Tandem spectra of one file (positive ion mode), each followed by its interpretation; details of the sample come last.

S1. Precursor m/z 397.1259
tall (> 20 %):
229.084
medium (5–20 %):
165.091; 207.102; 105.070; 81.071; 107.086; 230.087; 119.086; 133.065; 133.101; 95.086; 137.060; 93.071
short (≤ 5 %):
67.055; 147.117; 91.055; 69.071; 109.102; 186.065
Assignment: Assigned ions: 229.084 C12H14NaO3+, 207.102 C12H15O3+, 165.091 C10H13O2+, 105.070 C8H9+. Best ion formula, uncertain: C20H22NaO7+. Energy setting: 27.5.

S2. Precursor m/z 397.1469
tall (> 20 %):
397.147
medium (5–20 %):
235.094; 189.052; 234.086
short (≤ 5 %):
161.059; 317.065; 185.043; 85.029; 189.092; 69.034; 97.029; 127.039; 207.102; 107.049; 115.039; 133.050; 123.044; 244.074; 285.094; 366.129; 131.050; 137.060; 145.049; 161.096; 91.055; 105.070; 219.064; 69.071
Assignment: Neutral losses: C6H10O5 to 235.094. Fragment formulas: 235.094 C11H16NaO4+, 189.052 C9H10NaO3+. Likely formula C17H26O9 ([M+Na]+, ion C17H26NaO9+). Energy setting: 27.5.

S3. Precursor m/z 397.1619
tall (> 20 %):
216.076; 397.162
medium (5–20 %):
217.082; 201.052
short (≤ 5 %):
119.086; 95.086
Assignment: Likely C=CCc1cc(OC)c(OC(C)C(O)c2ccc(O)c(OC)c2)c(OC)c1 (C21H26O6, [M+Na]+). Energy setting: 27.5.
Possible structures for C21H26O6 [M+Na]+ (probability): 0.76 C=CCc1cc(OC)c(OC(C)C(O)c2ccc(O)c(OC)c2)c(OC)c1 | 0.24 other

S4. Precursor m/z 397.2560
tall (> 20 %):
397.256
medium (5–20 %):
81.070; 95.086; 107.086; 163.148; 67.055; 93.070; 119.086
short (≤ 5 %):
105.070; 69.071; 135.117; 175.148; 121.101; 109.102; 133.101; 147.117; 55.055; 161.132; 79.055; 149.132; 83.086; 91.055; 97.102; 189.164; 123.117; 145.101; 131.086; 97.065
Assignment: Fragments with one fitting formula: 163.148 C12H19+, 119.086 C9H11+, 107.086 C8H11+, 105.070 C8H9+, 95.086 C7H11+, 93.070 C7H9+, 81.070 C6H9+, 69.071 C5H9+. Tentative formulas, best first: C26H37OS+ 0.10. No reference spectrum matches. Energy setting: 27.5.

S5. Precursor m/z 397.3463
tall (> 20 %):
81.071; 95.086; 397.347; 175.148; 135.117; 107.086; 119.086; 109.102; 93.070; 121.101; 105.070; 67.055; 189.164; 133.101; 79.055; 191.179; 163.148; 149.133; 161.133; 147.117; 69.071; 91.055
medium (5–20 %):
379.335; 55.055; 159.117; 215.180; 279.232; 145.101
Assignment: Neutral losses: H2O to 379.335. Assigned ions: 175.148 C13H19+, 135.117 C10H15+, 119.086 C9H11+, 107.086 C8H11+, 95.086 C7H11+, 81.071 C6H9+. Likely formula C28H44O ([M+H]+, ion C28H45O+). Likely class: Prenol lipids. Energy setting: 27.5.

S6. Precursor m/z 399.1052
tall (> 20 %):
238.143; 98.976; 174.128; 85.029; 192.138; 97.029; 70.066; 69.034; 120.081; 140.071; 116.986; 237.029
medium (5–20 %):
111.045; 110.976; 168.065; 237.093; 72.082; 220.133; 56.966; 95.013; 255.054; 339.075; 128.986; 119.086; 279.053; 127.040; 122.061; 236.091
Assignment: Fragments with one fitting formula: 174.128 C12H16N+, 140.071 C7H10NO2+, 120.081 C8H10N+, 111.045 C6H7O2+, 97.029 C5H5O2+, 95.013 C5H3O2+, 85.029 C4H5O2+, 69.034 C4H5O+. No confident formula. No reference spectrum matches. Energy setting: 27.5.

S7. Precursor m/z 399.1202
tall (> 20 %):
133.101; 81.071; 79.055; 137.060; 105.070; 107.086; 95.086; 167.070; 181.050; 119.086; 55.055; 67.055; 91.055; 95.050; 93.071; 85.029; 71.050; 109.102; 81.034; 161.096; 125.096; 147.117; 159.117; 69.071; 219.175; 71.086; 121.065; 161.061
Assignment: Main product ions: 137.060 C8H9O2+, 133.101 C10H13+, 107.086 C8H11+, 105.070 C8H9+, 81.071 C6H9+, 79.055 C6H7+. Best ion formula, uncertain: C20H24KO6+. Energy setting: 27.5.

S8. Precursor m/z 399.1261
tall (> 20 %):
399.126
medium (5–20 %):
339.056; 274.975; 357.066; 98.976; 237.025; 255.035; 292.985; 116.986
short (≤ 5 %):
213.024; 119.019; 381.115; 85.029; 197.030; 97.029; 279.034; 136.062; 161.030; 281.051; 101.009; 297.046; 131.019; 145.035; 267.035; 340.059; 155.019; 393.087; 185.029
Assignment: Fragments with one fitting formula: 136.062 C5H6N5+, 97.029 C5H5O2+, 85.029 C4H5O2+. No confident formula. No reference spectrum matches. Energy setting: 27.5.

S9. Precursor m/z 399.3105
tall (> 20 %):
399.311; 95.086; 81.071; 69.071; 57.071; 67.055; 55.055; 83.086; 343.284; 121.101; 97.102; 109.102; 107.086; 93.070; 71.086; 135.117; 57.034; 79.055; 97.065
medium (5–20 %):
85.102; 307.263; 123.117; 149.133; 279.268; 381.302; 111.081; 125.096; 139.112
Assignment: Assigned ions: 95.086 C7H11+, 81.071 C6H9+. Likely formula C23H42O5 ([M+H]+, ion C23H43O5+). Likely class: Glycerolipids. Energy setting: 27.5.

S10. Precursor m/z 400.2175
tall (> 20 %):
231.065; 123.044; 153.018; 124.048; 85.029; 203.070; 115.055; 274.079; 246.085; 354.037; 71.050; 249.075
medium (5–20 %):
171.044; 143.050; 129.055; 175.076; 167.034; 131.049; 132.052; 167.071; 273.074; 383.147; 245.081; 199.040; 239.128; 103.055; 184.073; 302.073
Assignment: Fragments with one fitting formula: 167.071 C9H11O3+, 129.055 C6H9O3+, 123.044 C7H7O2+, 115.055 C9H7+, 103.055 C8H7+, 85.029 C4H5O2+. No confident formula. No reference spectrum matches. Energy setting: 27.5.

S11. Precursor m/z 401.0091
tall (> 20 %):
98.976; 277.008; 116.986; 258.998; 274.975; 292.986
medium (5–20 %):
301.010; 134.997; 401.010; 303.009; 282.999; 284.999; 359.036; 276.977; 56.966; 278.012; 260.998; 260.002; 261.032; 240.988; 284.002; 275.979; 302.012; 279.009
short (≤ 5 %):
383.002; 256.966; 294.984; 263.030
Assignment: Probably not a sample metabolite as such: calcium adduct ion, CaC13H15NO9S+. Energy setting: 27.5.

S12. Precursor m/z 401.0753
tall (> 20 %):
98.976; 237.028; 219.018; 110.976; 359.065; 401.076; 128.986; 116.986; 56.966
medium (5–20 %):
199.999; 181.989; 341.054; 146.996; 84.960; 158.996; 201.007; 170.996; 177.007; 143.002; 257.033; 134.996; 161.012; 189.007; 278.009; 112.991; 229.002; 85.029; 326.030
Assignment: Probably not a sample metabolite as such: calcium adduct ion, CaC15H21O10+. Energy setting: 27.5.

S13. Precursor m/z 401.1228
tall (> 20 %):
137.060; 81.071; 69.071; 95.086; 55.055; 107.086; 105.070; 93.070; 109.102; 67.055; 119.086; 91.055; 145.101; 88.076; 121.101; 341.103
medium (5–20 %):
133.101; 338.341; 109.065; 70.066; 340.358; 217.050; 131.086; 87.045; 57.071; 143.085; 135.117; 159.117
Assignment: Neutral losses: C2H4O2 to 341.103. Fragments with one fitting formula: 119.086 C9H11+, 109.102 C8H13+, 107.086 C8H11+, 105.070 C8H9+, 95.086 C7H11+, 93.070 C7H9+, 91.055 C7H7+, 81.071 C6H9+. No confident formula. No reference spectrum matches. Energy setting: 27.5.

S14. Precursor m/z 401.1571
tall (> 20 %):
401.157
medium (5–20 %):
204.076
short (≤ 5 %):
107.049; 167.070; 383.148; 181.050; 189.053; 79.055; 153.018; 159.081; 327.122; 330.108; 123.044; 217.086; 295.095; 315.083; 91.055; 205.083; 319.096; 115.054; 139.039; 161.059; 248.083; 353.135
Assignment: Neutral losses: H2O to 383.148. Fragment formulas: 167.070 C9H11O3+, 107.049 C7H7O+. Likely formula C20H26O7 ([M+Na]+, ion C20H26NaO7+). Energy setting: 27.5.
Possible structures for C20H26O7 [M+Na]+ (probability): 0.14 4,7,9,9'-Tetrahydroxy-3,3'-dimethoxy-8-O-4'-neolignan, COc1cc(C(O)C(CO)Oc2ccc(CCCO)cc2OC)ccc1O | 0.04 COc1cc(C(O)C(O)C(O)CC(O)CCc2ccc(O)cc2)ccc1O | 0.82 other

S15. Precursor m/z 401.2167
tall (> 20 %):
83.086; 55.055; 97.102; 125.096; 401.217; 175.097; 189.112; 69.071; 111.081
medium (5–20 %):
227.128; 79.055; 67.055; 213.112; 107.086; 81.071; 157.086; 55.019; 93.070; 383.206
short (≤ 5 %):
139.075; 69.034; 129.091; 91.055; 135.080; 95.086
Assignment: Best ion formula, uncertain: C20H33O8+. Energy setting: 27.5.

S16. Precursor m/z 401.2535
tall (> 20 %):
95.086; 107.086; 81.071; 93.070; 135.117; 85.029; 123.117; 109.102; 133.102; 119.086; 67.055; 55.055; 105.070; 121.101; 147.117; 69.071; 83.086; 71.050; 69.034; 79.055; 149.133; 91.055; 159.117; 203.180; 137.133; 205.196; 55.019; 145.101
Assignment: Fragment formulas: 107.086 C8H11+, 95.086 C7H11+. Likely formula C21H36O7 ([M+H]+, ion C21H37O7+). Energy setting: 27.5.

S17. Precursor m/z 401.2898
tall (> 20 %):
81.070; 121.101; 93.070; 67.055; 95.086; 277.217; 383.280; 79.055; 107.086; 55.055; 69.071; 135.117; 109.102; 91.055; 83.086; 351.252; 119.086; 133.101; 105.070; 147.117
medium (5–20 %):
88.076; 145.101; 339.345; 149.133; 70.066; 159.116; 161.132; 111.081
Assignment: Neutral losses: H2O to 383.280. Fragments with one fitting formula: 135.117 C10H15+, 121.101 C9H13+, 109.102 C8H13+, 107.086 C8H11+, 95.086 C7H11+, 93.070 C7H9+, 81.070 C6H9+, 79.055 C6H7+. No confident formula. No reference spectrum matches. Energy setting: 27.5.

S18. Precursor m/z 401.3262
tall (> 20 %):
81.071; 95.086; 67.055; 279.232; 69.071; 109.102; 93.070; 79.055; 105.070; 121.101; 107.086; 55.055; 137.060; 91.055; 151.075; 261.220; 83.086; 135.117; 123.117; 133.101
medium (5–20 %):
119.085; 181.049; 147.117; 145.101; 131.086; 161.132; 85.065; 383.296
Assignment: Main product ions: 95.086 C7H11+, 81.071 C6H9+, 67.055 C5H7+. Best ion formula, uncertain: C23H45O5+. Energy setting: 27.5.

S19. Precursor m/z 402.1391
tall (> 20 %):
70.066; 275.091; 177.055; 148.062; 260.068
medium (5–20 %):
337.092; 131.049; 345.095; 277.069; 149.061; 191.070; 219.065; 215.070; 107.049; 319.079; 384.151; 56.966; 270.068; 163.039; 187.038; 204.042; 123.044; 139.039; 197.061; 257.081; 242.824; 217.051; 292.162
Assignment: Fragments with one fitting formula: 148.062 C6H6N5+, 139.039 C7H7O3+, 123.044 C7H7O2+, 107.049 C7H7O+. No confident formula. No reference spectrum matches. Energy setting: 27.5.

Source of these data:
Study organism: Callistemon rigidus
Instrument: Q Exactive
Data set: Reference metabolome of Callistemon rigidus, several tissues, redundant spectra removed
